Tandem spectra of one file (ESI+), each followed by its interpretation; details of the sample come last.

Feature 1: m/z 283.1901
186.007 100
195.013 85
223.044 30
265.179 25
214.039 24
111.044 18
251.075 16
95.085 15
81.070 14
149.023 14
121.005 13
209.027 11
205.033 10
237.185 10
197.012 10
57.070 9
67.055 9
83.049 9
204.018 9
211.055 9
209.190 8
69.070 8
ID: Best ion formula, uncertain: C16H27O4+. Some main peaks are unassigned, so the spectrum may be mixed. RT 5.0 min.

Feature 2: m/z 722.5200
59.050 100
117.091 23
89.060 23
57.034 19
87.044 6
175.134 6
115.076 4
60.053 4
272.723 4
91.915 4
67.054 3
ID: Formula candidates: C41H72NO9+ 0.85. The first would be C41H71NO9 as [M+H]+. Assuming C41H72NO9+: peaks explained: 117.091 C6H13O2+, 115.076 C6H11O2+, 87.044 C4H7O2+, 59.050 C3H7O+, 57.034 C3H5O+. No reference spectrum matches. RT 9.3 min.

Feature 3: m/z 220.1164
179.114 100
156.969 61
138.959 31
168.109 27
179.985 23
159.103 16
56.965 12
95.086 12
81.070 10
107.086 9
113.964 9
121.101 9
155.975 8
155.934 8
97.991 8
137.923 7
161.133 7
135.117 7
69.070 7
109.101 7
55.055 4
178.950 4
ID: Fragments with one fitting formula: 161.133 C12H17+, 135.117 C10H15+, 121.101 C9H13+, 109.101 C8H13+, 107.086 C8H11+, 95.086 C7H11+, 81.070 C6H9+, 69.070 C5H9+. Formula: undetermined. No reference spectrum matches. RT 7.0 min.

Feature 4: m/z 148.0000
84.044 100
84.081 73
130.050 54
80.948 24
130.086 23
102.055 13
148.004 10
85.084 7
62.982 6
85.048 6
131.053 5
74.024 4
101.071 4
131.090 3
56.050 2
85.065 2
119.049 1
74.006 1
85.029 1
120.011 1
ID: Formula: undetermined. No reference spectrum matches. RT 0.3 min.

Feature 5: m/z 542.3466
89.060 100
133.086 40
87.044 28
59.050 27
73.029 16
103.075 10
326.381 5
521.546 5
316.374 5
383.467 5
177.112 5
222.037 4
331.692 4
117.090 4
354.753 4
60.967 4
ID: Fragments with one fitting formula: 133.086 C6H13O3+, 103.075 C5H11O2+, 89.060 C4H9O2+, 87.044 C4H7O2+, 73.029 C3H5O2+, 59.050 C3H7O+. Formula: undetermined. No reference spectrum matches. RT 4.1 min.

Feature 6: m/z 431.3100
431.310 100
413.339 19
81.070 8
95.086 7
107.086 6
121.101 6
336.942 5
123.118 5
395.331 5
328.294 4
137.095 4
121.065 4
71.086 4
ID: Fragments with one fitting formula: 121.101 C9H13+, 121.065 C8H9O+, 107.086 C8H11+, 95.086 C7H11+, 81.070 C6H9+, 71.086 C5H11+. Formula: undetermined. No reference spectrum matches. RT 8.6 min.

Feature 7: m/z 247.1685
247.169 100 C16H23O2+ precursor
124.087 65
229.159 25 C16H21O+ (H2O lost)
111.044 24 C6H7O2+
187.148 22 C14H19+ (C2H4O2 lost)
131.086 11 C10H11+
117.070 11 C9H9+
182.955 10
149.096 9 C10H13O+ (C6H10O lost)
81.070 9 C6H9+
147.081 8 C10H11O+
201.163 8 C15H21+ (CH2O2 lost)
121.065 8 C8H9O+
107.085 8 C8H11+
133.065 8 C9H9O+
203.142 7 C14H19O+ (C2H4O lost)
159.081 6 C11H11O+ (C5H12O lost)
109.101 6 C8H13+
91.909 6
224.926 5
89.889 5
223.853 5
ID: Best ion formula, uncertain: C16H23O2+. (p = 0.74). RT 5.5 min.

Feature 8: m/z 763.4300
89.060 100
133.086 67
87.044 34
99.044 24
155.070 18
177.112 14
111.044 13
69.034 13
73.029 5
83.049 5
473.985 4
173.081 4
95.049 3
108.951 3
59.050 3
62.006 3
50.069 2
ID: Fragments with one fitting formula: 155.070 C8H11O3+, 133.086 C6H13O3+, 111.044 C6H7O2+, 99.044 C5H7O2+, 89.060 C4H9O2+, 87.044 C4H7O2+, 83.049 C5H7O+, 73.029 C3H5O2+, 69.034 C4H5O+. Formula: undetermined. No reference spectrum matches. RT 3.2 min.

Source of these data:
Source: Mus musculus
Instrument: Q Exactive
Material: serum
Extract: methanol-water (4:1)
Treatment: control (no sleep deprivation)
Strain: C57BL/6N
Method: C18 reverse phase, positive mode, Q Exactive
Health: healthy
Data set: ONR Primary - plasma
Tags: sleep, GNPS, plasma, metabolomics
